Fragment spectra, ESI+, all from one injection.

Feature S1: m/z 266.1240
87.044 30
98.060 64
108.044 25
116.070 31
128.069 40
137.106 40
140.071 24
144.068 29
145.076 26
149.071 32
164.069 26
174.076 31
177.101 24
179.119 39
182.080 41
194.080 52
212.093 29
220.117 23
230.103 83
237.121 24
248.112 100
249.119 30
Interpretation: Tentative composition C10H20NO7+. RT 0.3 min.
Peaks: m/z 248.112 C10H18NO6+ (loss of H2O); m/z 230.103 C10H16NO5+ (loss of 2 H2O); m/z 220.117 C9H18NO5+ (loss of CH2O2); m/z 212.093 C10H14NO4+ (loss of 3 H2O); m/z 194.080 C10H12NO3+ (loss of H8O4); m/z 182.080 C9H12NO3+ (loss of CH8O4); m/z 174.076 C7H12NO4+ (loss of C3H8O3); m/z 164.069 C9H10NO2+; m/z 140.071 C7H10NO2+; m/z 128.069 C6H10NO2+; m/z 116.070 C5H10NO2+; m/z 108.044 C6H6NO+; m/z 98.060 C5H8NO+; m/z 87.044 C4H7O2+

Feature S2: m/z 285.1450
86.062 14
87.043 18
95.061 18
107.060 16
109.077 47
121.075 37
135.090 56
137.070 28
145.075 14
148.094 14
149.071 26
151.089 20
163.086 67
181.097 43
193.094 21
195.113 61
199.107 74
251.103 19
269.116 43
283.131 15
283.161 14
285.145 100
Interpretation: Tentative composition C13H21N2O5+. RT 0.4 min.
Peaks: m/z 285.145 precursor; m/z 251.103 C12H15N2O4+ (loss of CH6O); m/z 199.107 C9H15N2O3+ (loss of C4H6O2); m/z 195.113 C10H15N2O2+ (loss of C3H6O3); m/z 181.097 C9H13N2O2+; m/z 163.086 C9H11N2O+; m/z 149.071 C8H9N2O+; m/z 145.075 C9H9N2+; m/z 137.070 C7H9N2O+; m/z 109.077 C6H9N2+; m/z 107.060 C6H7N2+; m/z 95.061 C5H7N2+; m/z 87.043 C4H7O2+

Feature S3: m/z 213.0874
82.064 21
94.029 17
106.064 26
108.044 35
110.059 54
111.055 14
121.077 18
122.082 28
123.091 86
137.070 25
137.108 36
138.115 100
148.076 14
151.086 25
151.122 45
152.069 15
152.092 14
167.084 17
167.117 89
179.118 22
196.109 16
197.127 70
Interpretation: By mass alone: 137.108 C8H13N2+, 111.055 C5H7N2O+. Formula: undetermined. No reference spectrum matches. RT 0.4 min.

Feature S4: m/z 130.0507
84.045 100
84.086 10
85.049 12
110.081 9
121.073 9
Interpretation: Ion C5H8NO3+, likely [M+H]+ of C5H7NO3; structure open. RT 0.5 min.
Peaks: m/z 84.045 C4H6NO+ (loss of CH2O2)
Chance of each structure: Pyroglutamic acid, O=C1CCC(C(=O)O)N1 as [M+H]+, p=0.17; 4-hydroxy-2,3-dihydro-1H-pyrrole-2-carboxylic acid, O=C(O)C1CC(O)=CN1 as [M+H]+, p=0.07; glutamic acid, NC(CCC(=O)O)C(=O)O as [M+H-H2O]+, p=0.06; 3,4-dihydro-2H-1,4-oxazine-3-carboxylic acid, O=C(O)C1COC=CN1 as [M+H]+, p=0.05; something else, p=0.65

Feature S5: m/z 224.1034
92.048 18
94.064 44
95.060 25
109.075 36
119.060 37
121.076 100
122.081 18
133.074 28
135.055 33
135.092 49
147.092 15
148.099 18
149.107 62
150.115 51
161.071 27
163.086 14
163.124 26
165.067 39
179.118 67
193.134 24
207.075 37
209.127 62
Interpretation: Ion C10H14N3O3+, likely [M+H]+ of C10H13N3O3; structure open. RT 0.5 min.
Peaks: m/z 207.075 C10H11N2O3+ (loss of NH3); m/z 165.067 C8H9N2O2+ (loss of C2H5NO); m/z 163.086 C9H11N2O+ (loss of CH3NO2); m/z 161.071 C9H9N2O+ (loss of CH5NO2); m/z 150.115 C9H14N2+•; m/z 149.107 C9H13N2+ (loss of CHNO3); m/z 148.099 C9H12N2+•; m/z 135.055 C7H7N2O+ (loss of C3H7NO2); m/z 121.076 C7H9N2+; m/z 119.060 C7H7N2+; m/z 109.075 C6H9N2+; m/z 95.060 C5H7N2+; m/z 94.064 C6H8N+; m/z 92.048 C6H6N+

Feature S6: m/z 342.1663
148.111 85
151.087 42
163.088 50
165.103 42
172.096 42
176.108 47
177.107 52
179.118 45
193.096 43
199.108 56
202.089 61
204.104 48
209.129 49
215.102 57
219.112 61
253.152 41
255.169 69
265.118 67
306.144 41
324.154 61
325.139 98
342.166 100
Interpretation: Tentative composition C15H24N3O6+. RT 0.5 min.
Peaks: m/z 342.166 precursor; m/z 325.139 C15H21N2O6+ (loss of NH3); m/z 324.154 C15H22N3O5+ (loss of H2O); m/z 306.144 C15H20N3O4+ (loss of 2 H2O); m/z 265.118 C13H17N2O4+ (loss of C2H7NO2); m/z 255.169 C13H23N2O3+ (loss of C2HNO3); m/z 219.112 C12H15N2O2+; m/z 215.102 C9H15N2O4+; m/z 209.129 C11H17N2O2+; m/z 199.108 C9H15N2O3+; m/z 193.096 C10H13N2O2+; m/z 179.118 C10H15N2O+; m/z 176.108 C11H14NO+; m/z 172.096 C8H14NO3+; m/z 165.103 C9H13N2O+; m/z 151.087 C8H11N2O+; m/z 148.111 C10H14N+

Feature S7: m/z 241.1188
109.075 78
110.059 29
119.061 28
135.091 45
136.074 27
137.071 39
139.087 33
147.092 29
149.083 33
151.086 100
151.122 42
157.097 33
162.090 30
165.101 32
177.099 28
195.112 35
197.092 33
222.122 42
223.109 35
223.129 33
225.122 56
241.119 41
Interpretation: Ion C11H17N2O4+, likely [M+H]+ of C11H16N2O4; structure open. RT 0.6 min.
Peaks: m/z 241.119 precursor; m/z 223.109 C11H15N2O3+ (loss of H2O); m/z 197.092 C9H13N2O3+ (loss of C2H4O); m/z 195.112 C10H15N2O2+ (loss of CH2O2); m/z 165.101 C9H13N2O+ (loss of C2H4O3); m/z 162.090 C10H12NO+ (loss of CH5NO3); m/z 157.097 C7H13N2O2+ (loss of C4H4O2); m/z 151.122 C9H15N2+ (loss of C2H2O4); m/z 151.086 C8H11N2O+ (loss of C3H6O3); m/z 149.083 C9H11NO+•; m/z 139.087 C7H11N2O+; m/z 137.071 C7H9N2O+; m/z 119.061 C7H7N2+; m/z 110.059 C6H8NO+

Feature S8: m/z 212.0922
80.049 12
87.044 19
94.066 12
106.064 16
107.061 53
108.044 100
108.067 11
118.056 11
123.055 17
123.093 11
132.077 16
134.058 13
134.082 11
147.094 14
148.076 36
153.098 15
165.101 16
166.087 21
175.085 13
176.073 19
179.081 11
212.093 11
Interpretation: Tentative composition C10H14NO4+. A better scan would help confirm this. RT 0.6 min.
Peaks: m/z 212.093 precursor; m/z 166.087 C9H12NO2+ (loss of CH2O2); m/z 148.076 C9H10NO+ (loss of CH2O2 + H2O); m/z 108.044 C6H6NO+; m/z 94.066 C6H8N+; m/z 87.044 C4H7O2+; m/z 80.049 C5H6N+

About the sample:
Species: Solanum tuberosum
MS platform: maXis Impact
Strain: Mountain Rose
Method: C18 reversed-phase, positive polarity, maXis Impact
Material: potato tuber
Treatment: Chips
Flesh color: Red
Data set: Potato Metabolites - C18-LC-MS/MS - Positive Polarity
Keywords: Potato metabolites
